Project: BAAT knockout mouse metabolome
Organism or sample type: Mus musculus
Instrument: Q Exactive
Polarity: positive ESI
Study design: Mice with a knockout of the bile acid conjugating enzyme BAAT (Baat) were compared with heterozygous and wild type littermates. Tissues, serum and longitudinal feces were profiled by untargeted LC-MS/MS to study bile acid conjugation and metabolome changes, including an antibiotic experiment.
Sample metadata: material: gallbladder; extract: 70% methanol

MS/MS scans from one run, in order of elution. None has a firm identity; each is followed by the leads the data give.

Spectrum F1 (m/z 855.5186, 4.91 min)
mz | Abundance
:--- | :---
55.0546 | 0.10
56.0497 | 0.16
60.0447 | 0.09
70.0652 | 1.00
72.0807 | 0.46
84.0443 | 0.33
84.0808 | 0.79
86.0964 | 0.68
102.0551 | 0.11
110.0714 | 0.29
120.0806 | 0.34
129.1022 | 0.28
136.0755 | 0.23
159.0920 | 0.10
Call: Fragments with one fitting formula: 159.0920 C10H11N2+, 136.0755 C8H10NO+, 129.1022 C6H13N2O+, 120.0806 C8H10N+, 110.0714 C5H8N3+, 102.0551 C4H8NO2+, 86.0964 C5H12N+, 84.0808 C5H10N+, 84.0443 C4H6NO+, 72.0807 C4H10N+, 70.0652 C4H8N+, 60.0447 C2H6NO+, 56.0497 C3H6N+, 55.0546 C4H7+. Often a marker: 136.0755 (tyrosine immonium), 120.0806 (phenylalanine immonium), 110.0714 (histidine immonium); isomers are possible.

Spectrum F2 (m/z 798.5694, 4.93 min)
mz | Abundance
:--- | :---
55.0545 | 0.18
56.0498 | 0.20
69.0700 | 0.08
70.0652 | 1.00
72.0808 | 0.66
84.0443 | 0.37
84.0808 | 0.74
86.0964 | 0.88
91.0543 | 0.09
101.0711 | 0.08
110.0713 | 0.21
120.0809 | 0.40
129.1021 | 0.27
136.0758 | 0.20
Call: Fragments with one fitting formula: 136.0758 C8H10NO+, 129.1021 C6H13N2O+, 120.0809 C8H10N+, 110.0713 C5H8N3+, 101.0711 C4H9N2O+, 91.0543 C7H7+, 86.0964 C5H12N+, 84.0808 C5H10N+, 84.0443 C4H6NO+, 72.0808 C4H10N+, 70.0652 C4H8N+, 69.0700 C5H9+, 56.0498 C3H6N+, 55.0545 C4H7+. Often a marker: 136.0758 (tyrosine immonium), 120.0809 (phenylalanine immonium), 110.0713 (histidine immonium); isomers are possible.

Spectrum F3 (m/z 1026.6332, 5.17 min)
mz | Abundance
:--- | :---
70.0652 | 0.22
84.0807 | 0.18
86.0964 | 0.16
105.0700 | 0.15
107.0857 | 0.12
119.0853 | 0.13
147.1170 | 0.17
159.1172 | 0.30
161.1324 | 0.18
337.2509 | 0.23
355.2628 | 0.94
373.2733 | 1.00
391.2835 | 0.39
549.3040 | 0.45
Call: Fragments with one fitting formula: 161.1324 C12H17+, 159.1172 C12H15+, 147.1170 C11H15+, 119.0853 C9H11+, 107.0857 C8H11+, 105.0700 C8H9+, 86.0964 C5H12N+, 84.0807 C5H10N+, 70.0652 C4H8N+. Often a marker: 86.0964 (leucine or isoleucine immonium), 84.0807 (lysine or pipecolate immonium), 70.0652 (proline immonium); isomers are possible.

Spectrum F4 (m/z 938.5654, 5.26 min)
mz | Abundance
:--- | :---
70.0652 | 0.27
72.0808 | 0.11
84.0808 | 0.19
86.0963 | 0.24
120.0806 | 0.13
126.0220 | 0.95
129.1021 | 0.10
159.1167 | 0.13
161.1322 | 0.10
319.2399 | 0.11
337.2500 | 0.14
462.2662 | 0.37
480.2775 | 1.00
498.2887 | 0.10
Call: Fragments with one fitting formula: 161.1322 C12H17+, 159.1167 C12H15+, 129.1021 C6H13N2O+, 120.0806 C8H10N+, 86.0963 C5H12N+, 84.0808 C5H10N+, 72.0808 C4H10N+, 70.0652 C4H8N+. Often a marker: 86.0963 (leucine or isoleucine immonium), 84.0808 (lysine or pipecolate immonium), 70.0652 (proline immonium); isomers are possible.

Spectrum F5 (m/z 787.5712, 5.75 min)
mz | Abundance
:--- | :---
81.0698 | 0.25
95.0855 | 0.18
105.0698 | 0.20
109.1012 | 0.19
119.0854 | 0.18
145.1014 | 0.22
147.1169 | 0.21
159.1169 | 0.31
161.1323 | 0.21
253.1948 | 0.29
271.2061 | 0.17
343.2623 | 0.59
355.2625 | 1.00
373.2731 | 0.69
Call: Fragments with one fitting formula: 161.1323 C12H17+, 159.1169 C12H15+, 147.1169 C11H15+, 145.1014 C11H13+, 119.0854 C9H11+, 109.1012 C8H13+, 105.0698 C8H9+, 95.0855 C7H11+, 81.0698 C6H9+.

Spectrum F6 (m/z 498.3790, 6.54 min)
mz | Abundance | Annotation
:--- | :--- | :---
81.0699 | 0.21 | C6H9+
93.0698 | 0.22 | C7H9+
95.0856 | 0.24 | C7H11+
105.0702 | 0.21 | C8H9+
107.0857 | 0.23 | C8H11+
119.0859 | 0.24 | C9H11+
126.0220 | 0.65 | 
145.1012 | 0.22 | C11H13+
159.1170 | 0.23 | C12H15+
337.2535 | 0.42 | 
409.3106 | 0.29 | C28H41O2+ (H11NO4 lost)
427.3201 | 0.78 | C28H43O3+ (H9NO3 lost)
445.3305 | 0.40 | C28H45O4+ (2 H2O + NH3 lost)
462.2672 | 1.00 | 
Call: Ion C28H52NO6+, likely [M+NH4]+ of C28H48O6; structure open. Class: Steroids and steroid derivatives. Estimated probability 0.95.
Candidates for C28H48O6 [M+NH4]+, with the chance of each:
  COC(=O)C(CO)CCCC(C)C1CCC2C3C(O)CC4CC(O)CCC4(C)C3CC(O)C12C (8%)
  CC(C)C(CCC(C)C1CCC2C3C(O)CC4CC(O)C(O)CC4(C)C3CC(O)C12C)C(=O)O (7%)
  CC(CCC(C)(O)C(C)C(=O)O)C1CCC2C3C(O)CC4CC(O)CCC4(C)C3CC(O)C12C (6%)
  not listed (79%)

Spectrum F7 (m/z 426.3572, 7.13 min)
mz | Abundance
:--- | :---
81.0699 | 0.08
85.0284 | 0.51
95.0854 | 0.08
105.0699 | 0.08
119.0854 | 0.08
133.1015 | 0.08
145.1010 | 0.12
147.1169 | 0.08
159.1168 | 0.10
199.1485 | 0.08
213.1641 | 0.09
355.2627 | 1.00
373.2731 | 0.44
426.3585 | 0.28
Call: Composition C25H48NO4+; not identified further. Much of the strong signal is not assigned to this ion.

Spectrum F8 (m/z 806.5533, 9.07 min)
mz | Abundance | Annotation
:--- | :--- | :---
60.0811 | 0.09 | C3H10N+
71.0727 | 0.05 | 
86.0963 | 0.61 | C5H12N+
98.9842 | 0.06 | H4O4P+
104.1070 | 0.04 | C5H14NO+
124.9999 | 0.46 | C2H6O4P+
168.1741 | 0.04 | 
184.0734 | 1.00 | C5H15NO4P+
324.0599 | 0.04 | 
346.3647 | 0.04 | 
510.5596 | 0.04 | C34H72NO+
Call: Ion C42H81NO11P+, likely [M+H]+ of C42H80NO11P; structure open. Estimated probability 0.79.
